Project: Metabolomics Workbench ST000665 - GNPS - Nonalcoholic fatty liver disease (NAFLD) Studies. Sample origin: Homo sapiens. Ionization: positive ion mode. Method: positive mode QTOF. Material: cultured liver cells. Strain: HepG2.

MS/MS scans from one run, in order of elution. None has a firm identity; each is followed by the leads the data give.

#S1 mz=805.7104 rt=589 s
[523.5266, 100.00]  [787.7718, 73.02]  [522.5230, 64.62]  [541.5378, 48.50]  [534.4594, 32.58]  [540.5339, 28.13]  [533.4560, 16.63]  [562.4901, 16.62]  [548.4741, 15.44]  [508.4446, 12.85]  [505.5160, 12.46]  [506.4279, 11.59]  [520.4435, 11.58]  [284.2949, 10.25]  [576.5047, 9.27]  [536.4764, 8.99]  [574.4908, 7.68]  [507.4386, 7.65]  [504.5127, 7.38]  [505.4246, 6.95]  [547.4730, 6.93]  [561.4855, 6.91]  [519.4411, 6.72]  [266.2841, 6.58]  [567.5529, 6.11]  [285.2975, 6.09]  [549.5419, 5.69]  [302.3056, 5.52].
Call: Tentative composition C50H94NO6+. What was isolated is the M+1 isotope of that ion.

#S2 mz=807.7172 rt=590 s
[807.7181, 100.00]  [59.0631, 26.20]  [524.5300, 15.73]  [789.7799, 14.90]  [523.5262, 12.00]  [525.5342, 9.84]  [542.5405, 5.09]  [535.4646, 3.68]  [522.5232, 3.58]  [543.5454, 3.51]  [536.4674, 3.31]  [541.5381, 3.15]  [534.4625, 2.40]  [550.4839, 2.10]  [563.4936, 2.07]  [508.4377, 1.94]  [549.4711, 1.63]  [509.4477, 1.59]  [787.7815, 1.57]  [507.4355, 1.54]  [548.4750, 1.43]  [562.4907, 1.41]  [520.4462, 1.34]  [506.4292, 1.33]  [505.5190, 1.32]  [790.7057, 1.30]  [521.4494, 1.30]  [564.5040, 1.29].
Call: Composition C49H95N2O6+; not identified further. Another ion of the same compound would help confirm this.

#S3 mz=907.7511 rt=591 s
[608.5308, 100.00][C40H68N2O2+•]  [606.5289, 77.09][C41H68NO2+]  [578.5190, 64.83]  [634.5475, 59.60][C42H70N2O2+•]  [607.5302, 49.14][C38H71O5+]  [847.6268, 48.53]  [605.5219, 34.05]  [577.5208, 33.27][C37H69O4+]  [592.5345, 25.36]  [633.5463, 24.60][C40H73O5+]  [620.5344, 23.43][C39H72O5+•]  [632.5697, 18.32]  [890.7874, 17.03]  [591.5312, 14.54][C33H71N2O6+]  [580.4999, 13.74][C38H64N2O2+•]  [619.5314, 9.98][C39H71O5+]  [822.6699, 9.51]  [636.5621, 7.91]  [59.0623, 6.72]  [579.5059, 5.44]  [604.5364, 5.10]  [594.5278, 5.03][C40H68NO2+]  [631.5730, 4.38]  [848.6276, 4.10]  [890.7396, 4.05]  [564.5071, 3.98]  [590.5241, 3.04]  [849.6943, 2.84].
Call: Tentative composition C57H99N2O6+. Another ion of the same compound would help confirm this.

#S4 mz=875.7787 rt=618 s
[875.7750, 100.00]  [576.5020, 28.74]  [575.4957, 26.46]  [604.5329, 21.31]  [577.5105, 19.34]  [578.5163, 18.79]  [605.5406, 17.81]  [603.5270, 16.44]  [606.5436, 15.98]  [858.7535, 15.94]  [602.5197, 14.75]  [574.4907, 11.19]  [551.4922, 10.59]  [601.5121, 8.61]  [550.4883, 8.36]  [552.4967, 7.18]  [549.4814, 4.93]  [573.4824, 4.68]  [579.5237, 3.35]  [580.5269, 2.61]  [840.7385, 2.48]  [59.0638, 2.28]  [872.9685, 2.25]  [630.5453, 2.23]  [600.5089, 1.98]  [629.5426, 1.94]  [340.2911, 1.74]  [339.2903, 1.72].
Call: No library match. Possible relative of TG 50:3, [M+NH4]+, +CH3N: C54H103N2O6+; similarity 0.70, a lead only. Formula: undetermined. Precursor loses NH3 to 858.7535.

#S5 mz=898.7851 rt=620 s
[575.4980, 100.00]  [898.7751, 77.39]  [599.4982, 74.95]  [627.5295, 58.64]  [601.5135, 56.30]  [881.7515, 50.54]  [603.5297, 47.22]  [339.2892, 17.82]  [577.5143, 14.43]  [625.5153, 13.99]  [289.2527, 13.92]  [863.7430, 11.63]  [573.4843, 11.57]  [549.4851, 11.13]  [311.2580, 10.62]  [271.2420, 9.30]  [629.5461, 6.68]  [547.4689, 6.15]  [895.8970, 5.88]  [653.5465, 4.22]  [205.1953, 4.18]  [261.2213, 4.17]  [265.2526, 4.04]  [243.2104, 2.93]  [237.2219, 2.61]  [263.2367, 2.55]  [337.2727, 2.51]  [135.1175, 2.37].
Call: Composition C57H104NO6+; not identified further. A better scan would help confirm this.

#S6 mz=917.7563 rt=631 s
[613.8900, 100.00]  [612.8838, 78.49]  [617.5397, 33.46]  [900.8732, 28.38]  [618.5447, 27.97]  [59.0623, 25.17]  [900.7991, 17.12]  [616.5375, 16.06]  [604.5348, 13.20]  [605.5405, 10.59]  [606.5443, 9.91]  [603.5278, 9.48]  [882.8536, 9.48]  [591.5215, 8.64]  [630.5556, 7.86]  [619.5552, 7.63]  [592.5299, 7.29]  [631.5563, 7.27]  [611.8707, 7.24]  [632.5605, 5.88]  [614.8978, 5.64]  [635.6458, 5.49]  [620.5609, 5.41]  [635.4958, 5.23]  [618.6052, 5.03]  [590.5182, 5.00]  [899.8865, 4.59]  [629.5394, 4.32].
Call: Composition C58H102NaO6+; not identified further. Another ion of the same compound would help confirm this.

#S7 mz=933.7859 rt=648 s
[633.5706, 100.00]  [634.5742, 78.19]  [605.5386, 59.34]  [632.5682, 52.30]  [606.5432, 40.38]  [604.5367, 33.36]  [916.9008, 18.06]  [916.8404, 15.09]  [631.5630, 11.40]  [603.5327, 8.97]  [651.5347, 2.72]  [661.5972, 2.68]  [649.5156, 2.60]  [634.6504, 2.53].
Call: Composition C59H106NaO6+; not identified further. Another ion of the same compound would help confirm this.

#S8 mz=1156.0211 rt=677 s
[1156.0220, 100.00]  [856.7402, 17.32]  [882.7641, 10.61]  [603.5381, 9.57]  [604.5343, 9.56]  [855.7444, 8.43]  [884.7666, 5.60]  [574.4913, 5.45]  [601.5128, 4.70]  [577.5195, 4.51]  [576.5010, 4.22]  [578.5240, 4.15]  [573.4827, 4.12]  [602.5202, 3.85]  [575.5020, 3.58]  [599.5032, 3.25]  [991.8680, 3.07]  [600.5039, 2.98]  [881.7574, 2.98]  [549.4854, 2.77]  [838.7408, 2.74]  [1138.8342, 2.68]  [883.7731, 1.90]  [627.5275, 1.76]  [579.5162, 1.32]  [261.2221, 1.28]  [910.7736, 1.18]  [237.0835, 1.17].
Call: Tentative composition C73H136NO8+. What was isolated is the M+1 isotope of that ion.

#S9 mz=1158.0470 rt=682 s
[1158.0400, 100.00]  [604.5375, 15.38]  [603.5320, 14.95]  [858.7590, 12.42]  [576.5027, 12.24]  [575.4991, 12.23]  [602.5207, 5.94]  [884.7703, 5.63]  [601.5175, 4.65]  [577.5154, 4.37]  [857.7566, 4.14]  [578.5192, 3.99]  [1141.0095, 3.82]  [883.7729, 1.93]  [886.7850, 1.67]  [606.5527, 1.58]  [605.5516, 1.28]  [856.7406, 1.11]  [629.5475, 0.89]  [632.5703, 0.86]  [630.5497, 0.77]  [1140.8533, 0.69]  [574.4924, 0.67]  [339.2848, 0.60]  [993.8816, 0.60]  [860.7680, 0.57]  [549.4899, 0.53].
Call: Composition C73H138NO8+; not identified further. What was isolated is the M+1 isotope of that ion.

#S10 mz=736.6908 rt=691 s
[369.3514, 100.00][C27H45+]  [736.6930, 30.76][C50H90NO2+ (precursor)]  [383.3673, 10.72][C28H47+]  [301.2888, 3.93]  [719.6683, 3.06]  [243.2137, 3.02]  [184.0739, 2.44].
Call: A weak lead: CE 23:2, C50H86O2, [M+NH4]+.

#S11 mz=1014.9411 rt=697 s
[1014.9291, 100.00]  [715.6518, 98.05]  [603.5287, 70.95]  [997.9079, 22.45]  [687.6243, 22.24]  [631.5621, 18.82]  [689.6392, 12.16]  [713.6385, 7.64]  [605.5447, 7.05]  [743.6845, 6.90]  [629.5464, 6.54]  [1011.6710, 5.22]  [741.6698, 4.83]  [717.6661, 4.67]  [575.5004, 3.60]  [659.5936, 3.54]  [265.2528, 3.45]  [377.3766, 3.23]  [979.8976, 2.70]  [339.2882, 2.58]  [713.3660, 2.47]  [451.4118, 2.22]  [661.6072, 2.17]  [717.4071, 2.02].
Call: Composition C65H124NO6+; not identified further. A better scan would help confirm this.

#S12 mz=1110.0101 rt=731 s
[1110.0114, 100.00][C71H133N2O6+ (precursor)]  [1024.9324, 32.03][C66H122NO6+ loss of C5H11N]  [1051.9438, 3.87][C67H123N2O6+ loss of C4H10]  [195.0355, 3.10]  [810.7458, 2.60]  [1092.9764, 2.42]  [1027.9478, 2.25]  [1061.9592, 1.99][C69H125N2O5+ loss of C2H8O]  [1093.0078, 1.61]  [59.0616, 1.61]  [1049.9413, 1.58]  [1061.9219, 1.49]  [237.0897, 1.45]  [683.6167, 1.27]  [712.6406, 1.14]  [684.5894, 1.12]  [782.6980, 1.02]  [1065.9253, 0.99]  [689.6300, 0.96]  [1049.9017, 0.89]  [1092.9209, 0.81]  [1036.9346, 0.79]  [695.6044, 0.64].
Call: Tentative composition C71H133N2O6+. Another ion of the same compound would help confirm this.

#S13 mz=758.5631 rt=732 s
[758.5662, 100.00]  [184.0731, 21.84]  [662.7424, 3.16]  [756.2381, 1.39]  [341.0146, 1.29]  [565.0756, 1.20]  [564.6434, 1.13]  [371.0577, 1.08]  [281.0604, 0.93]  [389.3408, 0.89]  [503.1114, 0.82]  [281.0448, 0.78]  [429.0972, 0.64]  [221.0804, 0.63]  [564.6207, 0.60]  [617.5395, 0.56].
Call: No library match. Ranked ion formulas (unconfirmed): C42H81NO8P+, score 0.09.

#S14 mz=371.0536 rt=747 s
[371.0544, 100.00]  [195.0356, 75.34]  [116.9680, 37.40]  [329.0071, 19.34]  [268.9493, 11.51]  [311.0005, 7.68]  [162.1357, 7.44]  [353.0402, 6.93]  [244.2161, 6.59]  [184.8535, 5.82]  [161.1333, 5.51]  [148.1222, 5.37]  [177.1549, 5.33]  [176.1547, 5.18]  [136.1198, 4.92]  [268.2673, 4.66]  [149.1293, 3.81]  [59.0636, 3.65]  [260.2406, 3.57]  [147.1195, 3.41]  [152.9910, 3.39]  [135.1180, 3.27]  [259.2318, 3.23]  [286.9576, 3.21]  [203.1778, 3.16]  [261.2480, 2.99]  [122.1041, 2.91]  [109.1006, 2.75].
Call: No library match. Formula: undetermined. Precursor loses C3H6 to 329.0071. By mass alone: 161.1333 C12H17+.

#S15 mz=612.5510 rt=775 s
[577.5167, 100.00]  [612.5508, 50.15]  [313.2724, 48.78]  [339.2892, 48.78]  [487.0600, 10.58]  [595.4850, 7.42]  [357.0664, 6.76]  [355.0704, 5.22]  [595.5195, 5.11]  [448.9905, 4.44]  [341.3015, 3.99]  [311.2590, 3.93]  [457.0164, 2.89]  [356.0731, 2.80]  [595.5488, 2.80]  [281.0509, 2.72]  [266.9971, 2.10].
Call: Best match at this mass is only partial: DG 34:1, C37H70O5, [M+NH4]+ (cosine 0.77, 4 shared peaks). Ranked ion formulas (unconfirmed): C37H74NO5+, score 0.22. Precursor loses H2O + NH3 to 577.5167.

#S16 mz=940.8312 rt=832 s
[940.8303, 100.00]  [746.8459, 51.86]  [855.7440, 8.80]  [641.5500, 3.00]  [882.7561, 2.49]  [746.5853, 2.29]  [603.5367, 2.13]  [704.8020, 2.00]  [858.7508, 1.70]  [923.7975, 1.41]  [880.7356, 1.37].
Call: Tentative composition C60H110NO6+.

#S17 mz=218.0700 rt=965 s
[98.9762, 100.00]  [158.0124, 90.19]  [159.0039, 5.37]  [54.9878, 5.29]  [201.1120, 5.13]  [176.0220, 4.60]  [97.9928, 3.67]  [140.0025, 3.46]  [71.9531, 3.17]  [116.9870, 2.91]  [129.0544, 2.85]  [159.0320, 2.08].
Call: Probably not a sample metabolite as such: calcium adduct ion, CaC7H16NO4+.

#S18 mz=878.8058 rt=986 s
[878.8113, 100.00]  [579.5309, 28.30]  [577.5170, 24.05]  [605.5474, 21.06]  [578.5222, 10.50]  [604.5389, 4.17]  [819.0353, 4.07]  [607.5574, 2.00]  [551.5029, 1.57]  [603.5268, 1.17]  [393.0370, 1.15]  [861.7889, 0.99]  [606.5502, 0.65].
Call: Tentative composition C55H106NO6+. What was isolated is the M+2 isotope of that ion.

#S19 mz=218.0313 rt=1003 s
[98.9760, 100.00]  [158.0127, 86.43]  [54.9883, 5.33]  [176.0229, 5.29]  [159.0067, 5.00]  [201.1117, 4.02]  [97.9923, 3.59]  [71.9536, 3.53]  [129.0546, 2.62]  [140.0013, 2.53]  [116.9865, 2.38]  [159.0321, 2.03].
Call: Probably not a sample metabolite as such: calcium adduct ion, CaC6H12NO5+.
